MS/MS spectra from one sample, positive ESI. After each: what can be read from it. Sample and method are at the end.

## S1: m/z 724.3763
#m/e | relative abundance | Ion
509.275 | 100 | 
299.149 | 70 | C15H23O6+
211.133 | 52 | C12H19O3+
285.170 | 43 | C15H25O5+
193.123 | 26 | C12H17O2+
267.159 | 15 | C15H23O4+
491.263 | 12 | 
225.112 | 11 | C12H17O4+
81.034 | 6 | C5H5O+
83.086 | 5 | C6H11+
109.102 | 4 | C8H13+
111.080 | 4 | C7H11O+
157.101 | 3 | 
175.112 | 3 | 
67.055 | 3 | 
125.096 | 3 | 
81.071 | 3 | 
473.254 | 3 | 
-> Ion formula C33H58NO16+; adduct and structure open. Retention time: 332 s.

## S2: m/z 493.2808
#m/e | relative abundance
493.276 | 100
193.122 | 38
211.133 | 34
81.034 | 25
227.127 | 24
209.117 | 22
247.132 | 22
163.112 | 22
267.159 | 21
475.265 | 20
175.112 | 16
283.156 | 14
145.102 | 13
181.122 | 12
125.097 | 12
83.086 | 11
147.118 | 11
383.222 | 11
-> By mass alone: 163.112 C11H15O+, 147.118 C11H15+, 125.097 C8H13O+, 81.034 C5H5O+. Retention time: 342 s.

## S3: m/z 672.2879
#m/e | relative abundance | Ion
343.154 | 100 | C20H23O5+
208.109 | 35 | C12H16O3+•
161.060 | 32 | C10H9O2+
175.076 | 5 | C11H11O2+
163.075 | 3 | 
224.106 | 2 | 
-> C31H46NO15+; most likely C31H42O15 as [M+NH4]+. No structure assigned. A better scan would help confirm this. Retention time: 335 s.

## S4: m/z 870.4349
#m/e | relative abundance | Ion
211.133 | 100 | C12H19O3+
285.170 | 70 | C15H25O5+
193.122 | 63 | C12H17O2+
511.291 | 58 | C27H43O9+
301.164 | 57 | C15H25O6+
267.159 | 30 | C15H23O4+
439.269 | 20 | C24H39O7+
493.279 | 17 | C27H41O8+
81.034 | 17 | C5H5O+
283.154 | 14 | C15H23O5+
227.127 | 13 | C12H19O4+
199.133 | 13 | C11H19O3+
175.112 | 11 | C12H15O+
83.086 | 9 | C6H11+
163.112 | 9 | C11H15O+
111.081 | 8 | C7H11O+
209.117 | 8 | C12H17O3+
147.117 | 8 | C11H15+
-> Ion formula probably C39H68NO20+. Retention time: 342 s.

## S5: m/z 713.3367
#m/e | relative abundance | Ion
713.334 | 100 | C33H54NaO15+ (precursor)
695.324 | 25 | C33H52NaO14+ (H2O lost)
485.201 | 9 | 
603.997 | 8 | 
254.934 | 6 | 
138.852 | 6 | 
89.041 | 6 | 
-> C33H54NaO15+; most likely C33H54O15 as [M+Na]+. No structure assigned. Another ion of the same compound would help confirm this. Retention time: 344 s.

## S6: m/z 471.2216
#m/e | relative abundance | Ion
471.220 | 100 | C21H36NaO10+ (precursor)
205.159 | 29 | C14H21O+
201.164 | 21 | C15H21+
187.148 | 16 | C14H19+
189.163 | 12 | C14H21+
407.330 | 12 | 
235.169 | 10 | C15H23O2+
453.336 | 9 | 
223.169 | 8 | C14H23O2+
435.324 | 8 | 
175.148 | 8 | C13H19+
203.179 | 8 | C15H23+
107.086 | 6 | C8H11+
133.101 | 5 | C10H13+
161.132 | 5 | C12H17+
195.138 | 5 | C12H19O2+
177.164 | 5 | C13H21+
207.176 | 5 | 
-> Ion formula probably C21H36NaO10+. A better scan would help confirm this. Retention time: 338 s.

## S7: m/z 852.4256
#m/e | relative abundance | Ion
493.280 | 100 | C27H41O8+
283.154 | 78 | C15H23O5+
227.128 | 77 | C12H19O4+
285.169 | 69 | C15H25O5+
267.159 | 42 | C15H23O4+
475.269 | 40 | C27H39O7+
211.133 | 39 | C12H19O3+
193.122 | 20 | C12H17O2+
163.112 | 10 | C11H15O+
81.035 | 6 | C5H5O+
304.165 | 6 | 
382.135 | 5 | C14H24NO11+
135.118 | 5 | C10H15+
145.050 | 5 | C6H9O4+
697.770 | 5 | 
332.000 | 4 | 
444.428 | 4 | 
186.827 | 4 | 
-> Ion formula probably C39H66NO19+. Retention time: 346 s.

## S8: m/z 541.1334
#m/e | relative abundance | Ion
497.142 | 100 | C24H26NaO10+ (CO2 lost)
541.132 | 70 | C25H26NaO12+ (precursor)
455.132 | 34 | C22H24NaO9+ (C3H2O3 lost)
437.120 | 4 | 
91.055 | 3 | 
347.073 | 3 | 
433.075 | 3 | 
389.084 | 2 | 
-> Likely 6'-Malonyl-3-Glu Medicarpin (NMR), COc1ccc2c(c1)OC1c3ccc(OC4OC(COC(=O)CC(=O)O)C(O)C(O)C4O)cc3OCC21 or a close isomer (C25H26O12, [M+Na]+). Class: Isoflavonoids. Retention time: 339 s.
Structure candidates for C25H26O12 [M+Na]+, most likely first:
  46% 6'-Malonyl-3-Glu Medicarpin (NMR), COc1ccc2c(c1)OC1c3ccc(OC4OC(COC(=O)CC(=O)O)C(O)C(O)C4O)cc3OCC21
  4% COc1ccc2c(c1)OCC1c3ccc(OC4OC(COC(=O)CC(=O)O)C(O)C(O)C4O)cc3OC21 (in silico)
  50% not listed

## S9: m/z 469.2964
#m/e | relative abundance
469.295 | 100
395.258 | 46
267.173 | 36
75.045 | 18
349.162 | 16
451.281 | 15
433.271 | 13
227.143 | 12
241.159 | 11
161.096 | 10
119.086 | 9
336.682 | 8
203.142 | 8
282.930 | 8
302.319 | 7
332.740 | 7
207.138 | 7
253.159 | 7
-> Ion formula probably C29H41O5+. A better scan would help confirm this. Retention time: 348 s.

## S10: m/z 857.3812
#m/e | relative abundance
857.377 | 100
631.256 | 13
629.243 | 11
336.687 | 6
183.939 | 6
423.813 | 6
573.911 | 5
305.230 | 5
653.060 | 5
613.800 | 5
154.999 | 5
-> Ion formula probably C39H62NaO19+. Another ion of the same compound would help confirm this. Retention time: 345 s.

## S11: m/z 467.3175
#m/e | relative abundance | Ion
467.316 | 100 | C30H43O4+ (precursor)
449.306 | 59 | C30H41O3+ (H2O lost)
419.295 | 19 | C29H39O2+ (CH4O2 lost)
270.179 | 19 | 
431.295 | 18 | C30H39O2+ (2 H2O lost)
247.170 | 11 | C16H23O2+
437.307 | 10 | C29H41O3+ (CH2O lost)
133.102 | 9 | C10H13+
177.128 | 8 | C12H17O+
231.175 | 8 | C16H23O+
159.117 | 8 | C12H15+
201.128 | 7 | C14H17O+
424.262 | 7 | C27H36O4+•
425.269 | 7 | C27H37O4+ (C3H6 lost)
363.233 | 7 | C25H31O2+
407.255 | 7 | 
307.207 | 7 | 
261.186 | 7 | 
-> Ion formula probably C30H43O4+. Retention time: 337 s.

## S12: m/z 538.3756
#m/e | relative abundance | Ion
449.305 | 100 | C30H41O3+ (H11NO4 lost)
467.316 | 78 | C30H43O4+ (H9NO3 lost)
297.221 | 43 | 
233.154 | 21 | C15H21O2+
431.294 | 15 | 
407.296 | 14 | C28H39O2+
279.210 | 12 | C21H27+
421.312 | 10 | 
325.215 | 8 | 
203.144 | 7 | C14H19O+
520.361 | 7 | 
485.323 | 7 | 
502.355 | 6 | C30H48NO5+ (2 H2O lost)
269.190 | 6 | C19H25O+
189.127 | 6 | C13H17O+
315.231 | 6 | C21H31O2+
95.086 | 6 | C7H11+
119.086 | 6 | C9H11+
-> Ion formula probably C30H52NO7+. A better scan would help confirm this. Retention time: 344 s.

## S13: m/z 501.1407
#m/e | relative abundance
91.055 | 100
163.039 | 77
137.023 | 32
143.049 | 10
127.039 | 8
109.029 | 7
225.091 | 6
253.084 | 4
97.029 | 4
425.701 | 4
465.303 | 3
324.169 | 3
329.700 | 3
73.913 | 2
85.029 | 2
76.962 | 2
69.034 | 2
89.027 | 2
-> By mass alone: 127.039 C6H7O3+, 109.029 C6H5O2+, 91.055 C7H7+. Possible markers: 91.055 (benzyl or tropylium). Ranked ion formulas (unconfirmed): C25H25O11+ (score 0.49, explains 73%). Retention time: 339 s.

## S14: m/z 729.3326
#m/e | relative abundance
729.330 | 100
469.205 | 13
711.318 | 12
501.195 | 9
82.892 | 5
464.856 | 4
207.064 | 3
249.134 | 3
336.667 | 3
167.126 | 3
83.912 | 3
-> Ion formula probably C33H54NaO16+. Another ion of the same compound would help confirm this. Retention time: 334 s.

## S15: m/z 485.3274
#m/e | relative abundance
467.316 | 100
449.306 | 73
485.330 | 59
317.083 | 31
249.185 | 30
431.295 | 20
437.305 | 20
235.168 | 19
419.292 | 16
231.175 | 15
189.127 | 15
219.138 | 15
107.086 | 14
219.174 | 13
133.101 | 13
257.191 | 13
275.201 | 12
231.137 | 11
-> Mass differences fit H2O to 467.316, 2 H2O to 449.306, 3 H2O to 431.295. By mass alone: 133.101 C10H13+, 107.086 C8H11+. Retention time: 336 s.

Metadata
Source: Theobroma cacao
Acquired on: Orbitrap Fusion
Setting: botanical garden, adult live plants
Material: leaf
Study: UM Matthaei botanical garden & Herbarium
